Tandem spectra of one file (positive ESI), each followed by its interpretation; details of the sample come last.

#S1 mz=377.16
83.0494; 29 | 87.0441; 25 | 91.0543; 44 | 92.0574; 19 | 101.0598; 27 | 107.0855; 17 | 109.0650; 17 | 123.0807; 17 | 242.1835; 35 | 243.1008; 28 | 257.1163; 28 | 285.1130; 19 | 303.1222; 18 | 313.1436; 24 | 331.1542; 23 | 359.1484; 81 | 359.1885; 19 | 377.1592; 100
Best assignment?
Fragments with one fitting formula: 123.0807 C8H11O+, 109.0650 C7H9O+, 107.0855 C8H11+, 101.0598 C5H9O2+, 91.0543 C7H7+, 87.0441 C4H7O2+, 83.0494 C5H7O+. Commonly read as 91.0543 (benzyl or tropylium), though other structures fit. tR 6.9 min.

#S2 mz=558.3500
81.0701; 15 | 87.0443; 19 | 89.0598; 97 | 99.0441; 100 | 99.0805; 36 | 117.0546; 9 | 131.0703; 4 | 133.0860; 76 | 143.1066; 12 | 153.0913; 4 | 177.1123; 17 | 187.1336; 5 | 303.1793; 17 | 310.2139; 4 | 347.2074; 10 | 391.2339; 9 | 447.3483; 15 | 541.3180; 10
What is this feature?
Fragments with one fitting formula: 133.0860 C6H13O3+, 117.0546 C5H9O3+, 99.0805 C6H11O+, 99.0441 C5H7O2+, 89.0598 C4H9O2+, 87.0443 C4H7O2+, 81.0701 C6H9+. Commonly read as 133.0860 (polyethylene glycol unit), 89.0598 (polyethylene glycol unit), though other structures fit. tR 6.6 min.

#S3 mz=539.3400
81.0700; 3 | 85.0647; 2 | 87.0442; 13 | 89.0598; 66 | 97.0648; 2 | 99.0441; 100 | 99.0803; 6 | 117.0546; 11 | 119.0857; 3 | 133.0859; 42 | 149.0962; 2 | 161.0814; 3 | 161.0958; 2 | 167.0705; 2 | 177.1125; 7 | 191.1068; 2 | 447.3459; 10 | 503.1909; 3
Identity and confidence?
Fragments with one fitting formula: 133.0859 C6H13O3+, 117.0546 C5H9O3+, 99.0441 C5H7O2+, 89.0598 C4H9O2+, 87.0442 C4H7O2+. Commonly read as 133.0859 (polyethylene glycol unit), 89.0598 (polyethylene glycol unit), though other structures fit. tR 6.6 min.

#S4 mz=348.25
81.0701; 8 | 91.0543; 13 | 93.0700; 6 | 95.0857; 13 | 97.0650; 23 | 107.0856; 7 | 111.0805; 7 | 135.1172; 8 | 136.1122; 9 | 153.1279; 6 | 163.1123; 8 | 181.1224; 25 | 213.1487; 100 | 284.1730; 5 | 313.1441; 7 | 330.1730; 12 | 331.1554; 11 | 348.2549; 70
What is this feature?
Fragments with one fitting formula: 153.1279 C10H17O+, 136.1122 C9H14N+, 135.1172 C10H15+, 111.0805 C7H11O+, 107.0856 C8H11+, 97.0650 C6H9O+, 95.0857 C7H11+, 93.0700 C7H9+, 91.0543 C7H7+, 81.0701 C6H9+. tR 6.7 min.

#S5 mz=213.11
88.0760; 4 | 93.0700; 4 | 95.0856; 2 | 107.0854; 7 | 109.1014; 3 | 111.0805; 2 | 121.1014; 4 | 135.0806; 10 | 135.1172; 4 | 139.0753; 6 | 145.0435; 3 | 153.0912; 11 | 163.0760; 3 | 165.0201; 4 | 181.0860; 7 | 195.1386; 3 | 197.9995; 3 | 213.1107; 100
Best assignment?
Fragments with one fitting formula: 107.0854 C8H11+, 88.0760 C4H10NO+. tR 6.9 min.

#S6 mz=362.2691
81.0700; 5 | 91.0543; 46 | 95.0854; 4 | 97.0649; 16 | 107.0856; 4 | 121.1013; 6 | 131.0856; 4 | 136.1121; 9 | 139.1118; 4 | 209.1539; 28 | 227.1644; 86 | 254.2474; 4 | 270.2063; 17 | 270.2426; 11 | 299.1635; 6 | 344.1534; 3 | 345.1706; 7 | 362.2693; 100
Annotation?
Fragments with one fitting formula: 136.1121 C9H14N+, 121.1013 C9H13+, 97.0649 C6H9O+, 91.0543 C7H7+, 81.0700 C6H9+. Commonly read as 91.0543 (benzyl or tropylium), though other structures fit. tR 6.6 min.

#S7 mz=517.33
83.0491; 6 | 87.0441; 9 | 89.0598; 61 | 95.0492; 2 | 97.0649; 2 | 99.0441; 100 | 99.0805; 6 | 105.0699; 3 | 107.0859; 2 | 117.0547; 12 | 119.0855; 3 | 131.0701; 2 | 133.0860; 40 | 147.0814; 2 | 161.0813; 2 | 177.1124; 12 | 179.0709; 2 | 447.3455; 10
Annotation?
Fragments with one fitting formula: 133.0860 C6H13O3+, 117.0547 C5H9O3+, 99.0805 C6H11O+, 99.0441 C5H7O2+, 89.0598 C4H9O2+, 87.0441 C4H7O2+, 83.0491 C5H7O+. Commonly read as 133.0860 (polyethylene glycol unit), 89.0598 (polyethylene glycol unit), though other structures fit. tR 6.5 min.

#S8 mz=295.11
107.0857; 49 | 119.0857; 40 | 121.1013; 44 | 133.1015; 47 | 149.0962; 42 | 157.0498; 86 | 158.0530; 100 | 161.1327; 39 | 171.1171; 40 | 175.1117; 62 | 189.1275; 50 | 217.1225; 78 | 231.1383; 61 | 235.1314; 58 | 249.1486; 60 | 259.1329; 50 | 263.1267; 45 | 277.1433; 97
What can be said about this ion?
Fragments with one fitting formula: 171.1171 C13H15+, 161.1327 C12H17+, 149.0962 C10H13O+, 133.1015 C10H13+, 121.1013 C9H13+, 119.0857 C9H11+, 107.0857 C8H11+. tR 6.8 min.

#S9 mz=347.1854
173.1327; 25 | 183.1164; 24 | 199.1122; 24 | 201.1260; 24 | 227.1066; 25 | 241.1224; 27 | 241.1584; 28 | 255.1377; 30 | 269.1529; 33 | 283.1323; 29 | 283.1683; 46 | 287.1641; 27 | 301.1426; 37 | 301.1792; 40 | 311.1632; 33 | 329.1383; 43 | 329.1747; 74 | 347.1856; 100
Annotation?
Fragments with one fitting formula: 173.1327 C13H17+. tR 6.8 min.

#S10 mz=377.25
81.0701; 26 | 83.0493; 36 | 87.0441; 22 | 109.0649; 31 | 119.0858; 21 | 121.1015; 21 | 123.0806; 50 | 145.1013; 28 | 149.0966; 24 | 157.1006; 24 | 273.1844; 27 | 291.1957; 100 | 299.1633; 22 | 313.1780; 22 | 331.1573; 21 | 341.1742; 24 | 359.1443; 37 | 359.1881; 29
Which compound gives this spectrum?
Fragments with one fitting formula: 157.1006 C12H13+, 149.0966 C10H13O+, 145.1013 C11H13+, 123.0806 C8H11O+, 121.1015 C9H13+, 119.0858 C9H11+, 109.0649 C7H9O+, 87.0441 C4H7O2+, 83.0493 C5H7O+, 81.0701 C6H9+. tR 6.9 min.

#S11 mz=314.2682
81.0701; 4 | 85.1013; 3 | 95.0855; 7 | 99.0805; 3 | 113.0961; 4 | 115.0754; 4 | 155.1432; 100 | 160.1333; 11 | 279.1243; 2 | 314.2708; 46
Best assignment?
Fragments with one fitting formula: 160.1333 C8H18NO2+, 155.1432 C10H19O+, 95.0855 C7H11+. tR 6.5 min.

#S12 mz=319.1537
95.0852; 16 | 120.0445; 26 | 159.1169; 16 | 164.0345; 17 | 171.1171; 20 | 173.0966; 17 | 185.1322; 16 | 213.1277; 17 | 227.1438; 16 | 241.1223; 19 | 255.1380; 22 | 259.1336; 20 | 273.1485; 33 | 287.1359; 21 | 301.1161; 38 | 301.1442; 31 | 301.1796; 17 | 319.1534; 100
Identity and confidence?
Fragments with one fitting formula: 171.1171 C13H15+, 159.1169 C12H15+, 95.0852 C7H11+. tR 6.5 min.

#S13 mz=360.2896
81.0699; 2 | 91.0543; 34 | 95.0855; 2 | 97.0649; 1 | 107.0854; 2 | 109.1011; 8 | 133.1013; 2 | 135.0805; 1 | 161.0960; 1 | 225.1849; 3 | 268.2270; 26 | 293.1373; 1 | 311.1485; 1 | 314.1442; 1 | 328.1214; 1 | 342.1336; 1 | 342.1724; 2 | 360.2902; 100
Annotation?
Fragments with one fitting formula: 133.1013 C10H13+, 109.1011 C8H13+, 107.0854 C8H11+, 95.0855 C7H11+, 91.0543 C7H7+, 81.0699 C6H9+. Commonly read as 91.0543 (benzyl or tropylium), though other structures fit. tR 6.9 min.

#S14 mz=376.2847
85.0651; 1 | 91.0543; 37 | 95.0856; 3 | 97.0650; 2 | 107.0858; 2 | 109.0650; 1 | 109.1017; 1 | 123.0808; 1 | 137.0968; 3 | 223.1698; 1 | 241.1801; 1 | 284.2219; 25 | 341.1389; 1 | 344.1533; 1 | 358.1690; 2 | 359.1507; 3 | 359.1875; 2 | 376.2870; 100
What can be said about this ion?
Fragments with one fitting formula: 137.0968 C9H13O+, 107.0858 C8H11+, 97.0650 C6H9O+, 95.0856 C7H11+, 91.0543 C7H7+. Commonly read as 91.0543 (benzyl or tropylium), though other structures fit. tR 6.7 min.

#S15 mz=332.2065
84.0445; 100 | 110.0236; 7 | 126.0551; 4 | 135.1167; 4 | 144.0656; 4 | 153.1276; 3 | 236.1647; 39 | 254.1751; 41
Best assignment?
Fragments with one fitting formula: 110.0236 C5H4NO2+, 84.0445 C4H6NO+. Commonly read as 84.0445 (glutamate or glutamine fragment), though other structures fit. tR 6.5 min.

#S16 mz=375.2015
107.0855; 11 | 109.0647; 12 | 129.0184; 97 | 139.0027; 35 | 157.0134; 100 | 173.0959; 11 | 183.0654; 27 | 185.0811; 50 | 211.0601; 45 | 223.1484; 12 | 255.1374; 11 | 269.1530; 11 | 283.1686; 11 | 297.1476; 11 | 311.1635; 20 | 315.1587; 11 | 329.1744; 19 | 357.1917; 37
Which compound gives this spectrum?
Fragments with one fitting formula: 157.0134 C6H5O5+, 109.0647 C7H9O+, 107.0855 C8H11+. tR 6.7 min.

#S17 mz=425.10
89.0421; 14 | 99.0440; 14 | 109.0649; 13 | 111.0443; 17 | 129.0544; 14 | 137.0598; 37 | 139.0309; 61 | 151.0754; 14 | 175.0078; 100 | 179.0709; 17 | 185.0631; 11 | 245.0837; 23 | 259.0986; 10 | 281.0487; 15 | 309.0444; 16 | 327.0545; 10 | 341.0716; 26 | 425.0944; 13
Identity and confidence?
Fragments with one fitting formula: 111.0443 C6H7O2+, 109.0649 C7H9O+, 99.0440 C5H7O2+. tR 6.9 min.

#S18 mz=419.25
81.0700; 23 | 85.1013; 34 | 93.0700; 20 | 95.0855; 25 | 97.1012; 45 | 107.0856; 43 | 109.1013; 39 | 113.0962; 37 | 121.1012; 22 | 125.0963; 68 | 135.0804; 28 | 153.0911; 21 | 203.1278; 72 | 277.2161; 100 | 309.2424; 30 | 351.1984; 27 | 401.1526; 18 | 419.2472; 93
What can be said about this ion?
Fragments with one fitting formula: 135.0804 C9H11O+, 125.0963 C8H13O+, 121.1012 C9H13+, 113.0962 C7H13O+, 109.1013 C8H13+, 107.0856 C8H11+, 97.1012 C7H13+, 95.0855 C7H11+, 93.0700 C7H9+, 85.1013 C6H13+, 81.0700 C6H9+. tR 6.7 min.

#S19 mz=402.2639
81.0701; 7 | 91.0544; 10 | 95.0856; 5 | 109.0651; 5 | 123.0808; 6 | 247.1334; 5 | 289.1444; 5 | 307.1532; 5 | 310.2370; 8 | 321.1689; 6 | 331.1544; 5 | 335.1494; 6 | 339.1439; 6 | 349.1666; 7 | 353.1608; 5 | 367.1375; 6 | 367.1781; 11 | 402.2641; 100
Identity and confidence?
Fragments with one fitting formula: 123.0808 C8H11O+, 109.0651 C7H9O+, 95.0856 C7H11+, 91.0544 C7H7+, 81.0701 C6H9+. Commonly read as 91.0544 (benzyl or tropylium), though other structures fit. tR 6.5 min.

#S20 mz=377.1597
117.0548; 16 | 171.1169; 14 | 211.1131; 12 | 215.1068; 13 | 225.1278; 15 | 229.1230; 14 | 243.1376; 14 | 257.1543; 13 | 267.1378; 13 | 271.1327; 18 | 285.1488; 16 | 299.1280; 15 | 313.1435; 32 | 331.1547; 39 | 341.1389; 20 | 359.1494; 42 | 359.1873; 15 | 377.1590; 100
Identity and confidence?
Fragments with one fitting formula: 171.1169 C13H15+, 117.0548 C5H9O3+. tR 6.4 min.

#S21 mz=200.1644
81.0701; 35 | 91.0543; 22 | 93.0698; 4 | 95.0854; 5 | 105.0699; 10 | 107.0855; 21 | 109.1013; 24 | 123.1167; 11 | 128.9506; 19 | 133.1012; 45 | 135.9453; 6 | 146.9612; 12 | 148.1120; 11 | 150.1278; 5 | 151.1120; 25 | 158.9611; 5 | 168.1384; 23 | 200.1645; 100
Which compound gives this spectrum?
Fragments with one fitting formula: 168.1384 C10H18NO+, 123.1167 C9H15+, 109.1013 C8H13+, 95.0854 C7H11+, 81.0701 C6H9+. tR 6.8 min.

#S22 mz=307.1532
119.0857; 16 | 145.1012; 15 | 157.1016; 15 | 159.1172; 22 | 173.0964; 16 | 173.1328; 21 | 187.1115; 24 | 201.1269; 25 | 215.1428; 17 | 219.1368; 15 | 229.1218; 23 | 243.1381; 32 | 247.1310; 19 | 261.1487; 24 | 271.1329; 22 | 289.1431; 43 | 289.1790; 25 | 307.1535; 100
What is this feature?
Fragments with one fitting formula: 173.1328 C13H17+, 159.1172 C12H15+, 157.1016 C12H13+, 145.1012 C11H13+, 119.0857 C9H11+. tR 6.5 min.

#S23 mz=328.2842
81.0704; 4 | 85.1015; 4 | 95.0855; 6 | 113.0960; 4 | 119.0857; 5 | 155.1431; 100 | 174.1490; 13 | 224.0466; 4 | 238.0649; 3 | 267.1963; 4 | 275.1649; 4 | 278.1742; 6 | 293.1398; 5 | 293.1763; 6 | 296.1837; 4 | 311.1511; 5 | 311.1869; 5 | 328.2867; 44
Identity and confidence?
Fragments with one fitting formula: 174.1490 C9H20NO2+, 155.1431 C10H19O+, 119.0857 C9H11+, 95.0855 C7H11+. tR 7.0 min.

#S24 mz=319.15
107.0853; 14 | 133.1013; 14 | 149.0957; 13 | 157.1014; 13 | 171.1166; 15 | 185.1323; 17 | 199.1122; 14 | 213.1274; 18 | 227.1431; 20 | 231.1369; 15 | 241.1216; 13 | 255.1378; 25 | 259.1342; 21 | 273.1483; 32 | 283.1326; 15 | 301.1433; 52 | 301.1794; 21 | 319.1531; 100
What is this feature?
Fragments with one fitting formula: 157.1014 C12H13+, 133.1013 C10H13+, 107.0853 C8H11+. tR 6.8 min.

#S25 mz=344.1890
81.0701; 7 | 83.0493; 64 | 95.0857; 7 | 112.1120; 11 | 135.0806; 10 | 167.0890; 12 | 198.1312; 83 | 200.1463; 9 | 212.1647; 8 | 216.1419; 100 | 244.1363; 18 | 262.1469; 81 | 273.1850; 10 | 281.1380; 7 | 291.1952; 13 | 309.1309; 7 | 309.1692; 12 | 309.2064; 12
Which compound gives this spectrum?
Fragments with one fitting formula: 135.0806 C9H11O+, 112.1120 C7H14N+, 95.0857 C7H11+, 83.0493 C5H7O+, 81.0701 C6H9+. tR 6.8 min.

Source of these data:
Source given for the study: environmental samples
MS platform: Q Exactive
Preparation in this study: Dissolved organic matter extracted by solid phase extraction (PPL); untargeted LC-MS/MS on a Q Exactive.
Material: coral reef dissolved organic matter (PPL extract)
Extract: solid phase extraction PPL
Setting: coral reef incubation experiment
Project: Coral reef DOM - REACTOME Hawaii 2017
Keywords: Coral, Incubation, Marine DOM
Repository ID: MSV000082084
